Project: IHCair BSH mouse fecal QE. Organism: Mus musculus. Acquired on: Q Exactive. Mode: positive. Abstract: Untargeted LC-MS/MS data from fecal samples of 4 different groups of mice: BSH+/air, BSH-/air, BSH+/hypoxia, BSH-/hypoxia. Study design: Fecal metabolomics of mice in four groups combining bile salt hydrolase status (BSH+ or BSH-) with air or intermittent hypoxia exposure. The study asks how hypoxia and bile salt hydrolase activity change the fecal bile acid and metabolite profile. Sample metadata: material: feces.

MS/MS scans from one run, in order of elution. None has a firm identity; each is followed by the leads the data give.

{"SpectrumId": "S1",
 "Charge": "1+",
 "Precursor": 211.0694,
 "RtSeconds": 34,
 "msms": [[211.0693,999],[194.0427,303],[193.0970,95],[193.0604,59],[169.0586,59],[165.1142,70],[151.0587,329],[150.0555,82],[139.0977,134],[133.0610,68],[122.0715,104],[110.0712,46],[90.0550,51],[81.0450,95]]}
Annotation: Composition C7H12N2NaO4+; not identified further. This ion alone may not settle the call.

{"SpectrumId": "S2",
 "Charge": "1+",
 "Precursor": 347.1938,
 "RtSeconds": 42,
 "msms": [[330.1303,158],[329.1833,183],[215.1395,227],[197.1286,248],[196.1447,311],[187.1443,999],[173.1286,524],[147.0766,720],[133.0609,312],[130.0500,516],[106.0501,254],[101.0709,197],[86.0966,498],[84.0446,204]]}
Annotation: Mass differences fit H2O to 329.1833. Tentative formulas, best first: C14H27N4O6+ 0.57. The first would be C14H26N4O6 as [M+H]+. Under C14H27N4O6+: assigned ions: 329.1833 C14H25N4O5+, 215.1395 C10H19N2O3+, 197.1286 C10H17N2O2+, 196.1447 C10H18N3O+, 187.1443 C9H19N2O2+, 173.1286 C8H17N2O2+, 147.0766 C5H11N2O3+, 133.0609 C4H9N2O3+, 130.0500 C5H8NO3+, 106.0501 C3H8NO3+, 101.0709 C4H9N2O+, 86.0966 C5H12N+, 84.0446 C4H6NO+. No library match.

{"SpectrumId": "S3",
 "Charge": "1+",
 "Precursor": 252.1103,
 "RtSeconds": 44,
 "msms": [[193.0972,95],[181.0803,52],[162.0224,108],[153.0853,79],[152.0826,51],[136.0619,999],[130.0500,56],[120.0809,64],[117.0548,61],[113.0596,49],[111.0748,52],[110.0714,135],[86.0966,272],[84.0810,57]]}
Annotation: Best ion formula, uncertain: C10H14N5O3+.
Fragment ions: m/z 84.0810 C5H10N+; m/z 110.0714 C5H8N3+; m/z 113.0596 C6H9O2+; m/z 117.0548 C5H9O3+; m/z 120.0809 C8H10N+; m/z 130.0500 C5H8NO3+; m/z 136.0619 C5H6N5+; m/z 152.0826 C7H10N3O+
Possible structures for C10H13N5O3 [M+H]+ (probability): Deoxyadenosine, Nc1ncnc2c1ncn2C1CC(O)C(CO)O1: 7%; cordycepin, Nc1ncnc2c1ncn2C1OC(CO)CC1O: 4%; something else: 89%

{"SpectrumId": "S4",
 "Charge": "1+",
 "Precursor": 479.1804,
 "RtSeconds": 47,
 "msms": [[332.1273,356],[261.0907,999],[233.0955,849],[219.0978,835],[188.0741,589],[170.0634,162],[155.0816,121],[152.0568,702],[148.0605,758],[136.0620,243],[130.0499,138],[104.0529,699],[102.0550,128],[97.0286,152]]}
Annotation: Fragments with one fitting formula: 155.0816 C7H11N2O2+, 148.0605 C5H10NO4+, 136.0620 C5H6N5+, 130.0499 C5H8NO3+, 102.0550 C4H8NO2+, 97.0286 C5H5O2+. Commonly read as 136.0620 (protonated adenine), though other structures fit. No confident formula. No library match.

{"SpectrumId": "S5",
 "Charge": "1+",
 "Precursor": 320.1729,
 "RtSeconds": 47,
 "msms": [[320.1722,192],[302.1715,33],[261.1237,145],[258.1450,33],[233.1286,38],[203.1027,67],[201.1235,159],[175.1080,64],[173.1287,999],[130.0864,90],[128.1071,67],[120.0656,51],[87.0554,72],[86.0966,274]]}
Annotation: Tentatively N=C(N)NCCCC1NC(=O)C(Cc2ccc(O)cc2)NC1=O or a related isomer (C15H21N5O3, [M+H]+).
Fragment ions: m/z 86.0966 C5H12N+; m/z 87.0554 C3H7N2O+; m/z 120.0656 C4H10NO3+; m/z 128.1071 C7H14NO+; m/z 130.0864 C6H12NO2+; m/z 173.1287 C8H17N2O2+; m/z 175.1080 C7H15N2O3+; m/z 201.1235 C9H17N2O3+; m/z 261.1237 C14H17N2O3+ (CH5N3 lost); m/z 320.1722 precursor
Possible structures for C15H21N5O3 [M+H]+ (probability): N=C(N)NCCCC1NC(=O)C(Cc2ccc(O)cc2)NC1=O: 64%; something else: 36%

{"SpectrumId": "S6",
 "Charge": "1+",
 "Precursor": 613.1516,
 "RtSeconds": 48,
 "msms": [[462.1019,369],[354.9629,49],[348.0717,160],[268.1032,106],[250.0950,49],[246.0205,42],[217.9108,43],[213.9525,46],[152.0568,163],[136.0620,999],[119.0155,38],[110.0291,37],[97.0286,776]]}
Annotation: C20H26N10O11P+; most likely C20H25N10O11P as [M+H]+. No structure assigned. Class: Purine nucleotides.
Fragment ions: m/z 97.0286 C5H5O2+; m/z 136.0620 C5H6N5+; m/z 152.0568 C5H6N5O+; m/z 250.0950 C8H17N3O4P+
Possible structures for C20H25N10O11P [M+H]+ (probability): Nc1nc2c(ncn2C2OC(CO)C(OP(=O)(O)OCC3OC(n4cnc5c(N)ncnc54)C(O)C3O)C2O)c(=O)[nH]1: 14%; Nc1nc2c(ncn2C2OC(CO)C(O)C2OP(=O)(O)OCC2OC(n3cnc4c(N)ncnc43)C(O)C2O)c(=O)[nH]1: 10%; Nc1nc2c(ncn2C2OC(COP(=O)(O)OC3C(CO)OC(n4cnc5c(N)ncnc54)C3O)C(O)C2O)c(=O)[nH]1: 8%; something else: 68%

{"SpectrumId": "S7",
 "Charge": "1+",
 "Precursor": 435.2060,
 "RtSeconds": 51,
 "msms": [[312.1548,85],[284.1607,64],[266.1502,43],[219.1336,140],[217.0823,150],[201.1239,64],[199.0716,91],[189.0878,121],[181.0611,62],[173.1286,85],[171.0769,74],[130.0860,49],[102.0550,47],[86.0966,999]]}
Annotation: Fragments with one fitting formula: 173.1286 C8H17N2O2+, 171.0769 C7H11N2O3+, 86.0966 C5H12N+. Commonly read as 86.0966 (leucine or isoleucine immonium), though other structures fit. No confident formula. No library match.

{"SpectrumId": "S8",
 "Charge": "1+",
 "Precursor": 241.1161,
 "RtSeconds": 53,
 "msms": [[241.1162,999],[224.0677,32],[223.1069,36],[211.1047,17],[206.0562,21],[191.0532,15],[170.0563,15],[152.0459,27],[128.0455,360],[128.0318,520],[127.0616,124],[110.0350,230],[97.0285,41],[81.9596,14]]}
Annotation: Tentatively Serylleucine, CC(C)CC(NC(=O)C(N)CO)C(=O)O or a related isomer (C9H18N2O4, [M+Na]+). Class: Carboxylic acids and derivatives. This ion alone may not settle the call.
Fragment ions: m/z 97.0285 C5H5O2+; m/z 128.0318 C3H7NNaO3+; m/z 241.1162 precursor
